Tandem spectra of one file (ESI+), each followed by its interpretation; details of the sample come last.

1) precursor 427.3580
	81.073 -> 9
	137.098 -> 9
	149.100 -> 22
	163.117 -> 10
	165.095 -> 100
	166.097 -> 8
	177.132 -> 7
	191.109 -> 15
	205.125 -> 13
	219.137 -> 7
Ion formula C29H47O2+; adduct and structure open. This scan alone may not settle the call. Some main peaks are unassigned, so the spectrum may be mixed. RT 8.3 min.

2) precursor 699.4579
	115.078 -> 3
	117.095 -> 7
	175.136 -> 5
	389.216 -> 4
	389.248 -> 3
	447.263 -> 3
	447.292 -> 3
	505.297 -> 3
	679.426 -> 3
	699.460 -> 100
No confident match or formula. RT 8.7 min.

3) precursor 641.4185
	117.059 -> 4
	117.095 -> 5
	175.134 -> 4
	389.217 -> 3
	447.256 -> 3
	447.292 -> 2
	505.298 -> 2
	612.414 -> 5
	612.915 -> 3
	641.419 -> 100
Unassigned. RT 8.3 min.

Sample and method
Species: Mus musculus
Acquired on: impact
Preparation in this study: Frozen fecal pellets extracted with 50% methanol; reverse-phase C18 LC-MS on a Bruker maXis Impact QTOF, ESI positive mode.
Run details: method: LC-MS C18 positive ESI, maXis Impact; extract: 50% methanol; health: Chagas disease (infected); time: day 28 post-infection; material: feces; latitude and longitude as deposited: 32.84 N, 117.26 W; treatment: Trypanosoma cruzi infection (CL+Luc); infection phase: post
